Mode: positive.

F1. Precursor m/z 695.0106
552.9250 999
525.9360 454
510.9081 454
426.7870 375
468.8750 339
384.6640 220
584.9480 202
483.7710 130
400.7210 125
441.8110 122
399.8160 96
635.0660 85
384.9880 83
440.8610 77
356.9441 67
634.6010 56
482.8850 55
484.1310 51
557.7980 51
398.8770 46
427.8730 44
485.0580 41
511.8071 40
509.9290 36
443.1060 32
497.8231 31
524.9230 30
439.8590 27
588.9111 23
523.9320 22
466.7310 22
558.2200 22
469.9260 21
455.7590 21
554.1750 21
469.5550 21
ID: Likely inorganic or metal-containing ion. Confidence 0.65. Eluted at 2017 s.

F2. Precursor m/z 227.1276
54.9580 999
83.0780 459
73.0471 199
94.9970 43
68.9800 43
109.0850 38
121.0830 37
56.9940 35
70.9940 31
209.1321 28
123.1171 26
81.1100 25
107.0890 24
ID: Ion formula C12H19O4+; adduct and structure open. A better scan would help confirm this. Much of the strong signal is not assigned to this ion. Eluted at 2016 s.

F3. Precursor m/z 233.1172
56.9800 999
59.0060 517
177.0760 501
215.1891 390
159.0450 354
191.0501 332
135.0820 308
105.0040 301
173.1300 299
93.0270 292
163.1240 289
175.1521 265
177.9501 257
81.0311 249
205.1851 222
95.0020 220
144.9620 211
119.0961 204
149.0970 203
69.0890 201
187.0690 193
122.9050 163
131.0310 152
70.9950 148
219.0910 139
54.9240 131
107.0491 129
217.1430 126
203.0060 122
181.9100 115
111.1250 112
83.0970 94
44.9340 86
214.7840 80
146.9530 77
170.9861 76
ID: No annotation. Eluted at 2016 s.

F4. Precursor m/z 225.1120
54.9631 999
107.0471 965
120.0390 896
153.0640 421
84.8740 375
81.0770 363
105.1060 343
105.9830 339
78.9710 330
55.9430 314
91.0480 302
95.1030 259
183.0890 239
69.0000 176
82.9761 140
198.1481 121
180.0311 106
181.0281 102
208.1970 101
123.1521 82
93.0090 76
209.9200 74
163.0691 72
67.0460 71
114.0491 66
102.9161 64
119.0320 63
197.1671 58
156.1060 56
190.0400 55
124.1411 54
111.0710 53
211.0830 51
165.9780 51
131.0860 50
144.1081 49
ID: Ion formula C12H17O4+; adduct and structure open. A better scan would help confirm this. Much of the strong signal is not assigned to this ion. Eluted at 2016 s.

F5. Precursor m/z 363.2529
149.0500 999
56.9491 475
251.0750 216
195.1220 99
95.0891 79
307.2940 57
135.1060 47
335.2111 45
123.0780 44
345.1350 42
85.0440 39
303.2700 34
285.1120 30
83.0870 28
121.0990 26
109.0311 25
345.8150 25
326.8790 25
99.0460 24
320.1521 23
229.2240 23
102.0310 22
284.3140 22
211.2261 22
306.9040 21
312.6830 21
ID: Best ion formula, uncertain: C22H35O4+. Much of the strong signal is not assigned to this ion. Eluted at 2017 s.

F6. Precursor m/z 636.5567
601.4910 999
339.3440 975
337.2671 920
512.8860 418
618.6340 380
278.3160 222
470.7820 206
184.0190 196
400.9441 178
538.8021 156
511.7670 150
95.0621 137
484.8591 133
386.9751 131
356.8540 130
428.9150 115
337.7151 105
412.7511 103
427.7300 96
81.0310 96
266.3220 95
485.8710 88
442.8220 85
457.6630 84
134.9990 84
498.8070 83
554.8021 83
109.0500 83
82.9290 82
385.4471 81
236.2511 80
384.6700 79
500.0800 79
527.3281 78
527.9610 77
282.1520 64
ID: Best ion formula, uncertain: C39H74NO5+. Much of the strong signal is not assigned to this ion. Eluted at 2017 s.

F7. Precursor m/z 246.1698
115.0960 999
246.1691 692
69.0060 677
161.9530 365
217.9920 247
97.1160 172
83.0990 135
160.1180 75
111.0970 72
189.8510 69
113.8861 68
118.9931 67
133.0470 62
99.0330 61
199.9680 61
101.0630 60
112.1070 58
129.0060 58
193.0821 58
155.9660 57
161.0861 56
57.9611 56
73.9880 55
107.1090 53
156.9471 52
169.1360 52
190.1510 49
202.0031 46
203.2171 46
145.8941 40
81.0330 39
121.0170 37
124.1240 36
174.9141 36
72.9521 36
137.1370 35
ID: Best ion formula, uncertain: C12H24NO4+. A better scan would help confirm this. Eluted at 2017 s.

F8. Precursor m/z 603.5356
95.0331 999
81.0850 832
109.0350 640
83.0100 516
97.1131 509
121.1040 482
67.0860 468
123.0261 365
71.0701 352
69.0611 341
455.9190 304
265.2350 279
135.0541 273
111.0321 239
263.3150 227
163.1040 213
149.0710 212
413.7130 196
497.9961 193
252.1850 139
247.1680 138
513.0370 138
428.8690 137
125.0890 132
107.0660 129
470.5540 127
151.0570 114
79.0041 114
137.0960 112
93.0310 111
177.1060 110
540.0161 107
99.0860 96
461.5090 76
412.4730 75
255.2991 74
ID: Best ion formula, uncertain: C39H71O4+. Eluted at 2016 s.

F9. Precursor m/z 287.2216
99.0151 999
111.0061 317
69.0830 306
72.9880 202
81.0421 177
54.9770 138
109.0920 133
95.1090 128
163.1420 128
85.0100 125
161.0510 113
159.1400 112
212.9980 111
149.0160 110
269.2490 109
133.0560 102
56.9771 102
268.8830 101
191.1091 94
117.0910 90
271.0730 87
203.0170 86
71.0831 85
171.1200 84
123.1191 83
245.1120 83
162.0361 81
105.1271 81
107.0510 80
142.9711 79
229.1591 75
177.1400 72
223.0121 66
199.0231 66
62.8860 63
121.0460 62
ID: Best ion formula, uncertain: C16H31O4+. Much of the strong signal is not assigned to this ion. Eluted at 2016 s.

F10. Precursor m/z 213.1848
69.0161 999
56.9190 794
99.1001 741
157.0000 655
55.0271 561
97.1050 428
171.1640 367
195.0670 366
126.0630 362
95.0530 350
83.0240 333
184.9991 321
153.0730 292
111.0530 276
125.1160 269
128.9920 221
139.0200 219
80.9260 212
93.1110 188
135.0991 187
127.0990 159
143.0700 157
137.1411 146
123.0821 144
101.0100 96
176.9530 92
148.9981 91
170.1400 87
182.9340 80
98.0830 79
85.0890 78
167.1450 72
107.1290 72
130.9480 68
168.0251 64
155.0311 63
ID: Best ion formula, uncertain: C13H25O2+. Much of the strong signal is not assigned to this ion. Eluted at 2017 s.

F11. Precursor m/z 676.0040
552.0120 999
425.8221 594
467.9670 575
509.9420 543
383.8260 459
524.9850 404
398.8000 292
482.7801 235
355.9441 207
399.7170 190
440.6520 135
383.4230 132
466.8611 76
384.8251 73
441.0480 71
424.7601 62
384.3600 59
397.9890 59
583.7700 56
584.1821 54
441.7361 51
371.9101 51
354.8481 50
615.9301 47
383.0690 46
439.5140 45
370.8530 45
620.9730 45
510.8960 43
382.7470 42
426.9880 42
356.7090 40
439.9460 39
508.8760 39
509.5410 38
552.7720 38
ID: Likely inorganic or metal-containing ion. Confidence 0.65. Eluted at 2016 s.

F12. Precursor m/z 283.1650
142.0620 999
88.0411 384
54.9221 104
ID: Best ion formula, uncertain: C14H23N2O4+. A better scan would help confirm this. Confidence 0.73. Eluted at 2018 s.
Structure candidates for C7H11NO2 [2M+H]+, most likely first: 1-morpholin-4-ylprop-2-en-1-one, C=CC(=O)N1CCOCC1: 0.24; something else: 0.76

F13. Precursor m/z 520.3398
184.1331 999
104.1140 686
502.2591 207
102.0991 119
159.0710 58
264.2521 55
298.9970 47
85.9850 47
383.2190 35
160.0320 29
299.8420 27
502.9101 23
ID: Best ion formula, uncertain: C26H51NO7P+. Eluted at 2016 s.

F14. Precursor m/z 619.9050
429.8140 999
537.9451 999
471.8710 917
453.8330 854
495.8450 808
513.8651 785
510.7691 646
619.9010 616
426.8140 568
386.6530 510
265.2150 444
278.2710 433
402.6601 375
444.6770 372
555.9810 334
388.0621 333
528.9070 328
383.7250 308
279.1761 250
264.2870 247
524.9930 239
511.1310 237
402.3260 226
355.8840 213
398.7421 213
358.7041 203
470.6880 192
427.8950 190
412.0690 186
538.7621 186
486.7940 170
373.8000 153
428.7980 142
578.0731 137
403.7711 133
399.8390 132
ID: Likely inorganic or metal-containing ion. Confidence 0.65. Eluted at 2017 s.

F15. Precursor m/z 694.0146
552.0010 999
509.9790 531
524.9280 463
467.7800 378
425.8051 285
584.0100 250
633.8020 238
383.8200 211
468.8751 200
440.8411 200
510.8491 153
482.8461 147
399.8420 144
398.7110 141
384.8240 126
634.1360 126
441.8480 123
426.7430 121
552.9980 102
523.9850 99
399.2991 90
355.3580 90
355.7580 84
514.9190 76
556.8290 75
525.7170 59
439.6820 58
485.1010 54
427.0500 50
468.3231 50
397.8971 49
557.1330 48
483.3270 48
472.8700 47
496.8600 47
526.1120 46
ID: Likely inorganic or metal-containing ion. Confidence 0.65. Eluted at 2016 s.

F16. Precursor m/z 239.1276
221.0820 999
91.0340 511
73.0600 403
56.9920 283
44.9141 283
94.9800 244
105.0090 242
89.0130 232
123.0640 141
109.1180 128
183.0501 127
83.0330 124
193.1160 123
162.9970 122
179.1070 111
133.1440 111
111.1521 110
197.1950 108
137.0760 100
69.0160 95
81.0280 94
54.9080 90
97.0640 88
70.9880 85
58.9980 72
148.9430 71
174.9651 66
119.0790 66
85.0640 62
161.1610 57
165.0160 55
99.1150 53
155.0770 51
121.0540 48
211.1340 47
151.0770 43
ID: Losses from the precursor: C2H4O2 to 179.1070. Eluted at 2017 s.

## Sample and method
Sample origin: Homo sapiens
Mass spectrometer: Orbitrap Eclipse
Study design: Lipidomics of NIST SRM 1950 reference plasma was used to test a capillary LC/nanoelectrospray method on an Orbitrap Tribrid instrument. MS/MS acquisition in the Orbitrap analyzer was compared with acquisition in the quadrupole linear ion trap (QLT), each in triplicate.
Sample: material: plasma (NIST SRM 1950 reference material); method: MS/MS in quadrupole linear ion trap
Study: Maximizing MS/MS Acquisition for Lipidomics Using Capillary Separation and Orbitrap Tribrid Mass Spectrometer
